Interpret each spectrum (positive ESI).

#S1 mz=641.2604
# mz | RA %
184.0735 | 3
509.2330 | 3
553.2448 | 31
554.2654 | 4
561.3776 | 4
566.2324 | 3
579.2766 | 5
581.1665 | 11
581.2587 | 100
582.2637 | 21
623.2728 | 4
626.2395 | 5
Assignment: Ion formula probably C35H37N4O8+. A better scan would help confirm this. RT 969 s.

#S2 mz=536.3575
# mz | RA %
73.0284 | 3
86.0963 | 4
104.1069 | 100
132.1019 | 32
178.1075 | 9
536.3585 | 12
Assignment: Formula candidates: C30H50NO7+ (95% of fragment height). Top candidate: [M+H]+ of C30H49NO7. If C30H50NO7+: fragment formulas: 178.1075 C7H16NO4+, 132.1019 C6H14NO2+, 104.1069 C5H14NO+, 86.0963 C5H12N+. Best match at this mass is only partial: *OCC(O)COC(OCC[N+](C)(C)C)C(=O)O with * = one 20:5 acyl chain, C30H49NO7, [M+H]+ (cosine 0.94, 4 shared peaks). RT 970 s.

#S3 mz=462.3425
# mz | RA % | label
86.0963 | 3 | 
104.1069 | 100 | C5H14NO+
105.1101 | 7 | 
132.1020 | 26 | C6H14NO2+
Assignment: Tentatively LDGCC 14:0, CCCCCCCCCCCCCC(=O)OCC(O)COC(OCC[N+](C)(C)C)C(=O)[O-] or a related isomer (C24H47NO7, [M+H]+). RT 971 s.
Candidates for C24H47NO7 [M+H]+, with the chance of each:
  LDGCC 14:0, CCCCCCCCCCCCCC(=O)OCC(O)COC(OCC[N+](C)(C)C)C(=O)[O-], p=63%
  something else, p=37%

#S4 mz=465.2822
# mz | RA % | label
104.1067 | 5 | 
126.0219 | 22 | 
161.1329 | 4 | C12H17+
202.1676 | 5 | 
208.0639 | 9 | 
237.1101 | 5 | C11H18NaO4+
303.1934 | 13 | C17H28NaO3+ (loss of C7H14O4)
321.1694 | 26 | 
321.2059 | 41 | C19H29O4+ (loss of C5H13NaO3)
322.2619 | 7 | 
339.1785 | 10 | C16H28NaO6+ (loss of C8H14O)
339.2685 | 5 | 
340.2721 | 12 | 
359.2560 | 7 | C21H36NaO3+ (loss of C3H6O4)
361.1981 | 7 | C19H30NaO5+ (loss of C5H12O2)
447.2201 | 5 | 
447.2719 | 100 | C24H40NaO6+ (loss of H2O)
465.2827 | 90 | C24H42NaO7+ (precursor)
Assignment: Likely formula C24H42O7 ([M+Na]+, ion C24H42NaO7+). A better scan would help confirm this. RT 975 s.

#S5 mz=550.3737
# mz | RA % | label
67.0541 | 8 | C5H7+
79.0542 | 15 | C6H7+
81.0698 | 12 | C6H9+
91.0542 | 19 | C7H7+
93.0699 | 18 | C7H9+
95.0855 | 14 | C7H11+
104.1070 | 100 | C5H14NO+
105.0700 | 13 | C8H9+
117.0703 | 11 | C9H9+
119.0856 | 17 | C9H11+
129.0549 | 9 | C6H9O3+
131.0854 | 15 | C10H11+
132.1019 | 16 | C6H14NO2+
133.1010 | 10 | C10H13+
145.1013 | 10 | C11H13+
192.1234 | 98 | C8H18NO4+
248.1500 | 35 | C11H22NO5+
359.2582 | 13 | C23H35O3+ (loss of C8H17NO4)
Assignment: Ion formula probably C31H52NO7+. RT 977 s.

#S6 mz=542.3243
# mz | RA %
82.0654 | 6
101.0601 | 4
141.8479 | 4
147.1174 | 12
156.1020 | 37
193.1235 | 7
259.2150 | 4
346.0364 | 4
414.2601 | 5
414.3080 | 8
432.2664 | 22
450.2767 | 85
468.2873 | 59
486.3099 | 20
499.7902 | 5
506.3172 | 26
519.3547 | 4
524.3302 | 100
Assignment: Small ions: 156.1020 C8H14NO2+, 82.0654 C5H8N+. Formula: undetermined. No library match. RT 978 s.

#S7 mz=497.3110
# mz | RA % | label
81.0700 | 16 | C6H9+
83.0494 | 17 | C5H7O+
93.0700 | 25 | C7H9+
95.0491 | 27 | C6H7O+
105.0703 | 15 | C8H9+
107.0855 | 25 | C8H11+
109.0653 | 17 | C7H9O+
109.1012 | 100 | C8H13+
119.0858 | 20 | C9H11+
123.1171 | 23 | C9H15+
127.0752 | 15 | C7H11O2+
145.1017 | 16 | C11H13+
151.1118 | 31 | C10H15O+
159.1171 | 27 | C12H15+
187.1125 | 20 | C13H15O+
193.1589 | 46 | C13H21O+
205.1236 | 16 | 
219.1754 | 20 | 
Assignment: Likely formula C27H44O8 ([M+H]+, ion C27H45O8+). RT 986 s.

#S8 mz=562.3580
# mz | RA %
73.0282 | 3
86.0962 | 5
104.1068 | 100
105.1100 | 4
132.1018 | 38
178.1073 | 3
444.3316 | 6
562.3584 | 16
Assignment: Small ions: 132.1018 C6H14NO2+, 104.1068 C5H14NO+. Possible markers: 104.1068 (choline). Formula candidates: C28H52NO10+ (86% of fragment height). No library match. RT 996 s.

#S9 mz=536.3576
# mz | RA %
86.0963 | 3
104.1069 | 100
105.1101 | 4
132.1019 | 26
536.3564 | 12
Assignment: Formula candidates: C30H50NO7+ (91% of fragment height). If C30H50NO7+: assigned ions: 132.1019 C6H14NO2+, 104.1069 C5H14NO+. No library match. RT 996 s.

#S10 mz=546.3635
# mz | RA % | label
55.0175 | 8 | C3H3O+
97.0647 | 13 | C6H9O+
100.1120 | 63 | C6H14N+
104.1069 | 74 | C5H14NO+
132.1019 | 22 | C6H14NO2+
141.0551 | 8 | C7H9O3+
144.1019 | 53 | C7H14NO2+
162.1127 | 12 | C7H16NO3+
200.1280 | 18 | C10H18NO3+
285.2444 | 11 | C20H31N+•
318.1549 | 35 | C14H24NO7+
325.2733 | 35 | C20H37O3+
336.1656 | 100 | C14H26NO8+
337.1751 | 8 | 
385.2648 | 9 | 
428.3368 | 90 | C24H46NO5+ (loss of C4H6O4)
429.3519 | 9 | 
446.3467 | 38 | C24H48NO6+ (loss of C4H4O3)
Assignment: Ion formula probably C28H52NO9+. RT 999 s.

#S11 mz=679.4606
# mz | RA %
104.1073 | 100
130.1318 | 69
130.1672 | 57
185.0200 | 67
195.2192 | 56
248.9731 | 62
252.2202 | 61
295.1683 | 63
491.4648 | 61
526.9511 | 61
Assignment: Composition C33H68NaO12+; not identified further. This ion alone may not settle the call. RT 1001 s.

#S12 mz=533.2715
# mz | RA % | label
104.1089 | 1 | 
185.0423 | 4 | C6H10NaO5+
203.0528 | 8 | C6H12NaO6+
259.0792 | 11 | C9H16NaO7+
260.0811 | 1 | 
371.2195 | 3 | C21H32NaO4+ (loss of C6H10O5)
372.2225 | 1 | 
533.2726 | 100 | C27H42NaO9+ (precursor)
Assignment: Likely formula C27H42O9 ([M+Na]+, ion C27H42NaO9+). RT 1002 s.

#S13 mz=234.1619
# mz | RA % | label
69.0697 | 13 | C5H9+ (loss of C7H16ClNO)
81.0698 | 12 | C6H9+ (loss of C6H16ClNO)
83.0853 | 42 | C6H11+ (loss of C6H14ClNO)
95.0854 | 12 | C7H11+ (loss of C5H14ClNO)
97.0646 | 14 | C6H9O+ (loss of C6H16ClN)
97.1010 | 36 | C7H13+ (loss of C5H12ClNO)
100.0756 | 21 | C5H10NO+ (loss of C7H15Cl)
107.0853 | 14 | C8H11+ (loss of C4H14ClNO)
111.0803 | 17 | C7H11O+ (loss of C5H14ClN)
114.0911 | 20 | C6H12NO+ (loss of C6H13Cl)
121.1011 | 16 | C9H13+ (loss of C3H12ClNO)
125.0961 | 11 | C8H13O+ (loss of C4H12ClN)
128.1070 | 13 | C7H14NO+ (loss of C5H11Cl)
163.1482 | 49 | 
181.1588 | 24 | 
198.1853 | 30 | C12H24NO+ (loss of HCl)
222.0462 | 11 | 
234.1619 | 100 | C12H25ClNO+ (precursor)
Assignment: Ion formula probably C12H25ClNO+. RT 1007 s.

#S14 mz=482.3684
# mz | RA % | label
57.0333 | 100 | C3H5O+
59.0489 | 37 | C3H7O+
75.0435 | 8 | C3H7O2+
81.0698 | 17 | C6H9+
97.0647 | 8 | C6H9O+
99.0804 | 40 | C6H11O+
115.0751 | 56 | C6H11O2+
117.0910 | 13 | C6H13O2+
155.8777 | 5 | 
157.1224 | 77 | C9H17O2+
184.0732 | 10 | 
285.2785 | 4 | C18H37O2+ (loss of C6H15NO6)
312.8761 | 5 | 
387.3515 | 5 | 
392.7853 | 7 | 
428.5222 | 7 | 
445.2624 | 5 | 
Assignment: Likely formula C24H48O8 ([M+NH4]+, ion C24H52NO8+). Likely class: Organooxygen compounds. RT 1008 s.
Candidates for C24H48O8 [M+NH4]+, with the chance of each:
  C=CCOCC(C)OCC(C)OCC(C)OCC(C)OCC(C)OCC(C)OCC(C)O (in silico), p=22%
  something else, p=78%

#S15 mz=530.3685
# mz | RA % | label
55.0173 | 1 | C3H3O+
58.0647 | 1 | C3H8N+
79.0540 | 1 | C6H7+
85.0283 | 2 | C4H5O2+
95.0852 | 1 | C7H11+
97.0647 | 1 | C6H9O+
100.1118 | 8 | C6H14N+
144.1018 | 5 | C7H14NO2+
162.1126 | 2 | C7H16NO3+
200.1286 | 3 | C10H18NO3+
295.7333 | 1 | 
302.1604 | 4 | C14H24NO6+
320.1705 | 13 | C14H26NO7+
325.2739 | 3 | C20H37O3+
369.2635 | 2 | C21H37O5+ (loss of C7H15NO3)
428.3359 | 11 | C24H46NO5+ (loss of C4H6O3)
446.3450 | 2 | 
530.3683 | 100 | C28H52NO8+ (precursor)
Assignment: Ion formula probably C28H52NO8+. RT 1011 s.

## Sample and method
Source given for the study: environmental samples
Mass spectrometer: Q Exactive
Preparation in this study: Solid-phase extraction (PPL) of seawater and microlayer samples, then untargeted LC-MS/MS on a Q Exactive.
Extract: solid-phase extraction (PPL)
Material: total organic matter
Setting: seaspray mesocosm
Project: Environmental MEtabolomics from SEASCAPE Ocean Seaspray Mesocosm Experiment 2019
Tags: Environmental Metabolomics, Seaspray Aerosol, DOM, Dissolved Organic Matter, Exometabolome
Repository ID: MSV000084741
